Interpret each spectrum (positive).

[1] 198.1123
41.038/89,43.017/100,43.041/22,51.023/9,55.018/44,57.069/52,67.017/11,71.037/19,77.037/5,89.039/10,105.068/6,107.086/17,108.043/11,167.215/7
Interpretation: Ion C10H16NO3+, likely [M+H]+ of C10H15NO3; structure open. RT 422 s.
Annotated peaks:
- 41.038 = C3H5+ (C7H11NO3 lost)
- 43.017 = C2H3O+ (C8H13NO2 lost)
- 51.023 = C4H3+ (C6H13NO3 lost)
- 55.018 = C3H3O+ (C7H13NO2 lost)
- 57.069 = C4H9+ (C6H7NO3 lost)
- 67.017 = C4H3O+ (C6H13NO2 lost)
- 89.039 = C7H5+ (C3H11NO3 lost)
- 107.086 = C8H11+ (C2H5NO3 lost)

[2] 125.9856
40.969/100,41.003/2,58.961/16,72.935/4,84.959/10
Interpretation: Reads as inorganic or metal-containing ion. A better scan would help confirm this. RT 422 s.

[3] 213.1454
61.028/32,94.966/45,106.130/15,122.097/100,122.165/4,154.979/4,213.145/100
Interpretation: Small ions: 61.028 C2H5O2+. RT 423 s.

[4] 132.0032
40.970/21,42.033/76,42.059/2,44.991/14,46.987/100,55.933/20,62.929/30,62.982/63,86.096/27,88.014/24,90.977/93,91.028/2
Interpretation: Reads as inorganic or metal-containing ion. RT 424 s.

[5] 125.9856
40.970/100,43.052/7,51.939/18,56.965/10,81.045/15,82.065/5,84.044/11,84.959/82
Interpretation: Reads as inorganic or metal-containing ion. RT 428 s.

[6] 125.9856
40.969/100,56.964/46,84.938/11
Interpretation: Reads as inorganic or metal-containing ion. A better scan would help confirm this. RT 428 s.

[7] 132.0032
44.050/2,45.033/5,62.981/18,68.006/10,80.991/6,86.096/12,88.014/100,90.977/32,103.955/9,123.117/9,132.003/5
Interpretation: Reads as inorganic or metal-containing ion. A better scan would help confirm this. RT 429 s.

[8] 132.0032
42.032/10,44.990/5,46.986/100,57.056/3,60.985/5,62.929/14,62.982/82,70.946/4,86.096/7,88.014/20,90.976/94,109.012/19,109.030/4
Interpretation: Reads as inorganic or metal-containing ion. RT 429 s.

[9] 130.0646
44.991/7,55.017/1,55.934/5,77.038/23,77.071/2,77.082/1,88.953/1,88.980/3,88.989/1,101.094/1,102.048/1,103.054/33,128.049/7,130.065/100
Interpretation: The ion is C9H8N+. Likely class: Isoquinolines and derivatives. A better scan would help confirm this. RT 430 s.
Annotated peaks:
- 77.038 = C6H5+ (C3H3N lost)
- 103.054 = C8H7+ (HCN lost)
- 130.065 = C9H8N+ (precursor)

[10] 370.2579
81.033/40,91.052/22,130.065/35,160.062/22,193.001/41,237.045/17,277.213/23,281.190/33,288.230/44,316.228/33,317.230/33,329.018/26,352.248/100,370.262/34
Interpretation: Tentative composition C20H36NO5+. RT 430 s.
Annotated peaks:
- 81.033 = C5H5O+
- 130.065 = C9H8N+
- 281.190 = C20H25O+ (H11NO4 lost)
- 352.248 = C20H34NO4+ (H2O lost)
- 370.262 = C20H36NO5+ (precursor)

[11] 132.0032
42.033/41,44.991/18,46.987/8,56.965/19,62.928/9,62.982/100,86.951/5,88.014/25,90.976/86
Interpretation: Reads as inorganic or metal-containing ion. RT 432 s.

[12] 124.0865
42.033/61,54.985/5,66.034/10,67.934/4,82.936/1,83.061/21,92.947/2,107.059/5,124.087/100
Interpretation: The ion is C6H10N3+. A better scan would help confirm this. RT 432 s.
Annotated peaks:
- 42.033 = C2H4N+ (C4H6N2 lost)
- 66.034 = C4H4N+ (C2H6N2 lost)
- 83.061 = C4H7N2+ (C2H3N lost)
- 107.059 = C6H7N2+ (NH3 lost)
- 124.087 = C6H10N3+ (precursor)

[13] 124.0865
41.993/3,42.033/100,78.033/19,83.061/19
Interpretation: Ion C6H10N3+, likely [M+H]+ of C6H9N3; structure open. RT 432 s.
Candidates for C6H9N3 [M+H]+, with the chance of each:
- 2,4,6-trimethyl-1,3,5-triazine, Cc1nc(C)nc(C)n1, p=0.18
- none of these, p=0.82
Annotated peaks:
- 42.033 = C2H4N+ (C4H6N2 lost)
- 78.033 = C5H4N+ (CH6N2 lost)
- 83.061 = C4H7N2+ (C2H3N lost)

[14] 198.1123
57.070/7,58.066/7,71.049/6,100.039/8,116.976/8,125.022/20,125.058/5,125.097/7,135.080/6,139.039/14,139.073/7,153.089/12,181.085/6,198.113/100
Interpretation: Tentative composition C10H16NO3+. RT 432 s.
Annotated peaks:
- 57.070 = C4H9+ (C6H7NO3 lost)
- 58.066 = C3H8N+ (C7H8O3 lost)
- 71.049 = C4H7O+ (C6H9NO2 lost)
- 100.039 = C4H6NO2+ (C6H10O lost)
- 125.022 = C6H5O3+ (C4H11N lost)
- 135.080 = C9H11O+ (CH5NO2 lost)
- 139.039 = C7H7O3+ (C3H9N lost)
- 181.085 = C10H13O3+ (NH3 lost)
- 198.113 = C10H16NO3+ (precursor)

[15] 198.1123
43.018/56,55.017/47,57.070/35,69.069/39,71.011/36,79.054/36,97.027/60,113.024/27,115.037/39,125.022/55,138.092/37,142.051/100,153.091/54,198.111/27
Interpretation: Ion C10H16NO3+, likely [M+H]+ of C10H15NO3; structure open. RT 432 s.
Annotated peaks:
- 43.018 = C2H3O+ (C8H13NO2 lost)
- 55.017 = C3H3O+ (C7H13NO2 lost)
- 57.070 = C4H9+ (C6H7NO3 lost)
- 69.069 = C5H9+ (C5H7NO3 lost)
- 79.054 = C6H7+ (C4H9NO3 lost)
- 125.022 = C6H5O3+ (C4H11N lost)
- 138.092 = C8H12NO+ (C2H4O2 lost)
- 153.091 = C9H13O2+ (CH3NO lost)
- 198.111 = C10H16NO3+ (precursor)

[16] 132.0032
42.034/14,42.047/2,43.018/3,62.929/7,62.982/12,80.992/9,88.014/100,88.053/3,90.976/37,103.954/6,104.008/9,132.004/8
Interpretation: Reads as inorganic or metal-containing ion. A better scan would help confirm this. RT 433 s.

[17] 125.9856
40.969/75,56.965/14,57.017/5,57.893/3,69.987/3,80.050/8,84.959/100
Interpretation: Reads as inorganic or metal-containing ion. RT 434 s.

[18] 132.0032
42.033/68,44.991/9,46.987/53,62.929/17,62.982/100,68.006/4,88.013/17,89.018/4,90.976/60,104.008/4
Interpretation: Reads as inorganic or metal-containing ion. RT 434 s.

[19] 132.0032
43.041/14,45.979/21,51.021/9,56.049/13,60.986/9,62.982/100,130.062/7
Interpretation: Reads as inorganic or metal-containing ion. RT 434 s.

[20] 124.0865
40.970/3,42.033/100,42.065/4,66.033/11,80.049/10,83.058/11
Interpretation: Ion C6H10N3+, likely [M+H]+ of C6H9N3; structure open. RT 435 s.
Candidates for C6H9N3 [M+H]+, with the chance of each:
- 2,4,6-trimethyl-1,3,5-triazine, Cc1nc(C)nc(C)n1, p=0.18
- none of these, p=0.82
Annotated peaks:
- 42.033 = C2H4N+ (C4H6N2 lost)
- 66.033 = C4H4N+ (C2H6N2 lost)
- 80.049 = C5H6N+ (CH4N2 lost)

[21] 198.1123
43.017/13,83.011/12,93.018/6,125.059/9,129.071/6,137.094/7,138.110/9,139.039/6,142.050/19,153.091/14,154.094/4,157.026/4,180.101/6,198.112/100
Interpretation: Tentative composition C10H16NO3+. RT 435 s.
Candidates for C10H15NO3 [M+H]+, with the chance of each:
- Mutanocyclin, CC(=O)C1=C(O)C(CC(C)C)NC1=O, p=0.13
- none of these, p=0.87
Annotated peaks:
- 43.017 = C2H3O+ (C8H13NO2 lost)
- 125.059 = C7H9O2+ (C3H7NO lost)
- 139.039 = C7H7O3+ (C3H9N lost)
- 142.050 = C6H8NO3+ (C4H8 lost)
- 153.091 = C9H13O2+ (CH3NO lost)
- 180.101 = C10H14NO2+ (H2O lost)
- 198.112 = C10H16NO3+ (precursor)

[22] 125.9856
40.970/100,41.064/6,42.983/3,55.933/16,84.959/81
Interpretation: Reads as inorganic or metal-containing ion. RT 436 s.

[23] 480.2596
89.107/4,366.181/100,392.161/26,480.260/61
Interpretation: No annotation. RT 436 s.

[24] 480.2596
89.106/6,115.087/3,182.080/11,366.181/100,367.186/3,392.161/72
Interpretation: Candidate ion formulas, none certain: C26H34N5O4+, score 0.20. Small ions: 89.106 C4H13N2+. RT 436 s.

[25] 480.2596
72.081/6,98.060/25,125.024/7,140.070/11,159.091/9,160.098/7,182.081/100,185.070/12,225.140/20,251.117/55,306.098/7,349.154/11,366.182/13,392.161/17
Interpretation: Small ions: 159.091 C10H11N2+, 125.024 C6H5O3+, 98.060 C5H8NO+, 72.081 C4H10N+. RT 437 s.

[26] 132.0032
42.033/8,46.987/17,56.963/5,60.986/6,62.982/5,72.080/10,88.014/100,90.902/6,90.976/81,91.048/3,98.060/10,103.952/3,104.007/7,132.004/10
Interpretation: Reads as inorganic or metal-containing ion. A better scan would help confirm this. RT 437 s.

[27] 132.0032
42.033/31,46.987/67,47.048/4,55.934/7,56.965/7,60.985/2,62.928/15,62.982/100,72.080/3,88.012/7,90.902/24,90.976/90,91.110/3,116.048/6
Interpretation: Reads as inorganic or metal-containing ion. RT 437 s.

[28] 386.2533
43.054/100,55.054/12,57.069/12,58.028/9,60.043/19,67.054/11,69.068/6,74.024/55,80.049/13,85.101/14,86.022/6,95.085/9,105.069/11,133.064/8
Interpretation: Tentative composition C20H36NO6+. RT 437 s.
Annotated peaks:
- 43.054 = C3H7+
- 55.054 = C4H7+
- 57.069 = C4H9+
- 58.028 = C2H4NO+
- 60.043 = C2H6NO+
- 67.054 = C5H7+
- 74.024 = C2H4NO2+
- 80.049 = C5H6N+
- 85.101 = C6H13+
- 95.085 = C7H11+
- 105.069 = C8H9+
- 133.064 = C9H9O+

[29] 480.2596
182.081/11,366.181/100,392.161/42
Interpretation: Not annotated. RT 438 s.

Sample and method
Sample origin: Aspergillus section Flavi
Mass spectrometer: Agilent Quadrupole Time-of-Flight LC/MS
Material: agar culture plugs
Time: 7 days
Medium: Czapek yeast agar (CYA)
Extract: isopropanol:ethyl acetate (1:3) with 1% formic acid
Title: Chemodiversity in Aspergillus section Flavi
